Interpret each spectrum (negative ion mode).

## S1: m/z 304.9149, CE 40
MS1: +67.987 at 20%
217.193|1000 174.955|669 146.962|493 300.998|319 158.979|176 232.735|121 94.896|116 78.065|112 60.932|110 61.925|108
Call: Likely inorganic or metal-containing ion. A better scan would help confirm this. RT = 2.9 min

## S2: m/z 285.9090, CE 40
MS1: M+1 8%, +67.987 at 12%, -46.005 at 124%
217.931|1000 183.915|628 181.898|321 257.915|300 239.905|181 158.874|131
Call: Likely inorganic or metal-containing ion. RT = 2.9 min

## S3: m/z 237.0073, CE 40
96.960|1000[HO4S-] 120.997|973 117.019|712[C4H5O4-] 152.997|499 237.004|475[precursor] 115.004|428[C4H3O4-] 169.014|355[C7H5O5- (loss of H4O2S)] 71.013|328[C3H3O2-] 104.996|314
Call: C7H9O7S-; most likely C7H10O7S as [M-H]-. No structure assigned. A better scan would help confirm this. The spectrum may be mixed. RT = 2.9 min.
Possible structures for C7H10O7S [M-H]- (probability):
  O=C(O)CC(SCC(O)C(=O)O)C(=O)O (in silico) (0.15)
  other (0.85)

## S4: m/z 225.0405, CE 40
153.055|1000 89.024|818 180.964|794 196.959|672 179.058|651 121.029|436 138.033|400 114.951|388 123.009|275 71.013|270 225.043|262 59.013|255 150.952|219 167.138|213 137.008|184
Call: Best ion formula, uncertain: C10H9O6-. Another ion of the same compound would help confirm this. The spectrum may be mixed. RT = 2.9 min

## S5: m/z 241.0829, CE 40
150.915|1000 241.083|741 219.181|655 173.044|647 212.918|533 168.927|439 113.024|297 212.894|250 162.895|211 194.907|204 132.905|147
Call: Likely inorganic or metal-containing ion. The spectrum may be mixed. RT = 2.9 min

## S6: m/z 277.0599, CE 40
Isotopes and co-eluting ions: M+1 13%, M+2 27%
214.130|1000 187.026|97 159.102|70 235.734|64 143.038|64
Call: Best ion formula, uncertain: C10H14ClN2O5-. Much of the strong signal is not assigned to this ion. RT = 2.9 min

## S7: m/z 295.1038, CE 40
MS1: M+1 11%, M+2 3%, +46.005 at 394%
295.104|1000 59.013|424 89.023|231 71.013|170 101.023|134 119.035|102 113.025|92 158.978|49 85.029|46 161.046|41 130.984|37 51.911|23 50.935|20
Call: Candidate ion formulas, none certain: C11H19O9- (score 0.89, explains 58%); C12H15N4O5- (score 0.10, explains 72%). Under C11H19O9-: peaks explained: 101.023 C4H5O3-, 89.023 C3H5O3-, 85.029 C4H5O2-, 71.013 C3H3O2-, 59.013 C2H3O2-. RT = 2.9 min

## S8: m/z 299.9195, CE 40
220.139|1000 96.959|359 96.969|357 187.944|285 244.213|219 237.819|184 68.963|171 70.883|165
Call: Likely inorganic or metal-containing ion. The spectrum may be mixed. RT = 2.9 min

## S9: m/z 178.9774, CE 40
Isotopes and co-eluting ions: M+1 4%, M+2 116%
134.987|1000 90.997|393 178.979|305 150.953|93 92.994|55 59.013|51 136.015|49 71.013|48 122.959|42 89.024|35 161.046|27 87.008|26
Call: Precursor loses CO2 to 134.987. RT = 2.9 min

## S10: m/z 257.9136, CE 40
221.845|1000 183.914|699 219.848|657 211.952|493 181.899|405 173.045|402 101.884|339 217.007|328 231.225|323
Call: Likely inorganic or metal-containing ion. The spectrum may be mixed. RT = 2.9 min

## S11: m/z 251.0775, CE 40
183.029|1000[C8H7O5- (loss of CH8O3)] 222.925|721 89.024|429[C3H5O3-] 121.125|424
Call: Best ion formula, uncertain: C9H15O8-. The spectrum may be mixed. RT = 2.9 min

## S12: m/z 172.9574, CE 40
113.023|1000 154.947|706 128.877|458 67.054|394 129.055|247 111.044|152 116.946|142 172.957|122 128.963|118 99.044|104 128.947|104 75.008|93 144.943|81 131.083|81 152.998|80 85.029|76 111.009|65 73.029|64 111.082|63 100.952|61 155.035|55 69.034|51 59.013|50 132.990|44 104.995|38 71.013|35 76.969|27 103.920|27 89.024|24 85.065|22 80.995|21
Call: Precursor loses H2O to 154.947. The spectrum may be mixed. RT = 2.9 min

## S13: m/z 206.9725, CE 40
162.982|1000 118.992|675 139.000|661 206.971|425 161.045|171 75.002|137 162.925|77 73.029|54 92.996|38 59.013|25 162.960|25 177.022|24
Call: Precursor loses CO2 to 162.982. The spectrum may be mixed. RT = 2.9 min

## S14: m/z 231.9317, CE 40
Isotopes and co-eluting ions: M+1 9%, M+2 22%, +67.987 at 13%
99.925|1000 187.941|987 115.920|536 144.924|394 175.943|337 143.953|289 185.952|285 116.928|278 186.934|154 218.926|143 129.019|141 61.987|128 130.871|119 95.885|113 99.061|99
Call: Likely inorganic or metal-containing ion. RT = 2.9 min

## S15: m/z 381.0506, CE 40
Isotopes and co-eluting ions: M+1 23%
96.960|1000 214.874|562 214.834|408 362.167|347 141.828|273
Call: Likely inorganic or metal-containing ion. A better scan would help confirm this. RT = 2.9 min

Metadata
Sample origin: Triticum aestivum
Acquired on: Thermo Q Exactive HF-X Orbitrap
Strain: Zhengmai 7698
Extract: 80% methanol
Material: grain
Method: negative polarity, C18
This injection: chromatography: Reversed phase; Thermo Hypersil GOLD C18 (100 x 2.1mm, 1.9um); cultivar: ZM7698
Data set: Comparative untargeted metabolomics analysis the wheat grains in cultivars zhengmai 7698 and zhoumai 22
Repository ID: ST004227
